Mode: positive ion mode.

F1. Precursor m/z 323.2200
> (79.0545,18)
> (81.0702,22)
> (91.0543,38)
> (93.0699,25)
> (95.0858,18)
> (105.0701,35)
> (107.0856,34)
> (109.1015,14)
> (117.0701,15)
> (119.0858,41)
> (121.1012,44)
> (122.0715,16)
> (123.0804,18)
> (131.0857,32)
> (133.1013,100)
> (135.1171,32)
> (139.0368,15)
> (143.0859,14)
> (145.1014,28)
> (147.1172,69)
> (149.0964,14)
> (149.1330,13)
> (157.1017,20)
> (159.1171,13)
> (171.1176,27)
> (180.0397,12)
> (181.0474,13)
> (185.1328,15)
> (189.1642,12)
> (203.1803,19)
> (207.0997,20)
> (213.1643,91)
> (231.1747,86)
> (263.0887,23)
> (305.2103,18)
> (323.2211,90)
Losses from the precursor: H2O to 305.2103. Fragments with one fitting formula: 159.1171 C12H15+, 149.0964 C10H13O+, 145.1014 C11H13+, 135.1171 C10H15+, 133.1013 C10H13+, 131.0857 C10H11+, 123.0804 C8H11O+, 122.0715 C6H8N3+, 121.1012 C9H13+, 119.0858 C9H11+, 117.0701 C9H9+, 109.1015 C8H13+, 107.0856 C8H11+, 105.0701 C8H9+, 95.0858 C7H11+, 93.0699 C7H9+, 91.0543 C7H7+, 81.0702 C6H9+, 79.0545 C6H7+. Possible markers: 91.0543 (benzyl or tropylium). Candidate ion formulas, none certain: C17H32NaO4+ 0.11. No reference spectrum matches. Elutes at 8.6 min.

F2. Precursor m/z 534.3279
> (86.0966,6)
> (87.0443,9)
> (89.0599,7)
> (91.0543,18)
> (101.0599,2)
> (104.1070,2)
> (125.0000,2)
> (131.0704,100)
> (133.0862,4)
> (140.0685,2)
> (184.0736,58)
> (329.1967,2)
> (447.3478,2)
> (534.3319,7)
Fragments with one fitting formula: 131.0704 C6H11O3+, 91.0543 C7H7+, 89.0599 C4H9O2+, 87.0443 C4H7O2+, 86.0966 C5H12N+. Possible markers: 91.0543 (benzyl or tropylium). Formula: undetermined. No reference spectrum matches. Elutes at 9.1 min.

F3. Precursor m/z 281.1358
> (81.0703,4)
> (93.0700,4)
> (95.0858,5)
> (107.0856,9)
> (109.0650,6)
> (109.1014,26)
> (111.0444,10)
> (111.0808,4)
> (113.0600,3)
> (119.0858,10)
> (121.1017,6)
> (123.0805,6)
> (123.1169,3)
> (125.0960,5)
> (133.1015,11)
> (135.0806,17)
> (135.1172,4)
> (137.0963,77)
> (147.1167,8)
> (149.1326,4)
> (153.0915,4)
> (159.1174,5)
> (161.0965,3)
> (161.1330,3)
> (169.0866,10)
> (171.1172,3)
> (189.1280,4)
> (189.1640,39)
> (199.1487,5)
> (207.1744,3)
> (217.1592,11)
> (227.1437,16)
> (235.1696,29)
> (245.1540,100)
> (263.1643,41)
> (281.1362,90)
Best ion formula, uncertain: C13H22NaO5+. This ion alone may not settle the call. Elutes at 8.4 min.

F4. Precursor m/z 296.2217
> (76.0051,6)
> (107.0856,11) C8H11+ loss of C9H19NO3
> (112.9505,5)
> (119.0856,7) C9H11+ loss of C8H19NO3
> (121.1014,13) C9H13+ loss of C8H17NO3
> (121.8317,5)
> (123.0806,7) C8H11O+ loss of C9H19NO2
> (173.1330,38)
> (187.1483,31) C14H19+ loss of C3H11NO3
> (190.1594,23) C13H20N+ loss of C4H10O3
> (191.1438,10) C13H19O+ loss of C4H11NO2
> (198.8799,6)
> (200.0808,7)
> (209.1543,7) C13H21O2+ loss of C4H9NO
> (215.1443,14) C15H19O+ loss of C2H11NO2
> (247.1698,66) C16H23O2+ loss of CH7NO
> (251.1646,100) C15H23O3+ loss of C2H7N
> (254.1740,44)
> (255.1574,12)
> (278.1487,7)
> (278.1821,6)
Best ion formula, uncertain: C17H30NO3+. Elutes at 8.4 min.

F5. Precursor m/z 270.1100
> (95.0494,4) C6H7O+ loss of C10H9NO2
> (105.0337,100) C7H5O+ loss of C9H11NO2
> (217.1587,5)
> (235.1697,4)
> (270.1130,93) precursor
Best ion formula, uncertain: C16H16NO3+. Elutes at 8.7 min.

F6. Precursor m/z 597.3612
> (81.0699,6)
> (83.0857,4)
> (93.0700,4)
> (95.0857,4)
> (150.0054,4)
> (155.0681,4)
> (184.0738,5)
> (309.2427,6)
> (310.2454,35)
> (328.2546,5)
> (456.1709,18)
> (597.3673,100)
Fragments with one fitting formula: 95.0857 C7H11+, 93.0700 C7H9+, 83.0857 C6H11+, 81.0699 C6H9+. Formula: undetermined. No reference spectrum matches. Elutes at 9.0 min.

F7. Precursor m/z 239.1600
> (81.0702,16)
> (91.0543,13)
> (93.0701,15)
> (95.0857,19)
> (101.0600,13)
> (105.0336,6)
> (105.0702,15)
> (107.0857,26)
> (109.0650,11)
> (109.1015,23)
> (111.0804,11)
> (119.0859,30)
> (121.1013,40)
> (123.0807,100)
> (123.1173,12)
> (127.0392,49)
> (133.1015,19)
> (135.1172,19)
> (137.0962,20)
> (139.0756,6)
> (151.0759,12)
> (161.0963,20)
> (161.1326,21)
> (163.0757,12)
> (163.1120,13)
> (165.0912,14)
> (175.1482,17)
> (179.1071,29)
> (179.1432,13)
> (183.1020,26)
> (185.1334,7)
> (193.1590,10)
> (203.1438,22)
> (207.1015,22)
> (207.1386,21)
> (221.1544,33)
Fragments with one fitting formula: 133.1015 C10H13+, 123.1173 C9H15+, 119.0859 C9H11+. Formula: undetermined. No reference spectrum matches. Elutes at 8.5 min.

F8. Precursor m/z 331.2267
> (79.0545,46) C6H7+
> (81.0701,54) C6H9+
> (91.0544,58) C7H7+
> (93.0700,62) C7H9+
> (95.0856,60) C7H11+
> (97.0649,48) C6H9O+
> (105.0701,50) C8H9+
> (107.0857,56) C8H11+
> (109.1013,73) C8H13+
> (117.0702,50) C9H9+
> (119.0858,48) C9H11+
> (121.1014,45) C9H13+
> (129.0700,50) C10H9+
> (131.0857,82) C10H11+
> (139.1117,50) C9H15O+ loss of C12H16O2
> (141.0699,49) C11H9+ loss of C10H22O3
> (143.0858,59) C11H11+ loss of C10H20O3
> (145.1015,73) C11H13+ loss of C10H18O3
> (147.0800,37) C10H11O+ loss of C11H20O2
> (157.1018,44) C12H13+ loss of C9H18O3
> (159.0809,34) C11H11O+ loss of C10H20O2
> (159.1170,47) C12H15+ loss of C9H16O3
> (161.0964,51) C11H13O+ loss of C10H18O2
> (169.1013,94) C13H13+ loss of C8H18O3
> (171.1172,44) C13H15+ loss of C8H16O3
> (183.1169,55) C14H15+ loss of C7H16O3
> (185.0966,41) C13H13O+ loss of C8H18O2
> (187.1122,57) C13H15O+ loss of C8H16O2
> (197.1329,37) C15H17+ loss of C6H14O3
> (211.1122,36)
> (229.1227,57) C15H17O2+ loss of C6H14O
> (263.1802,35) C20H23+ loss of CH8O3
> (281.1896,67) C20H25O+ loss of CH6O2
> (299.1998,95)
> (313.2166,35) C21H29O2+ loss of H2O
> (331.2271,100) precursor
Composition C21H31O3+; not identified further. Elutes at 9.0 min.

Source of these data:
Organism or sample type: Pseudo-nitzschia multiseries
Acquired on: Q-Exactive
Sample: extract: unfiltered; material: culture dissolved organic matter
Title: Pseudonitzschia Metabolomes
Tags: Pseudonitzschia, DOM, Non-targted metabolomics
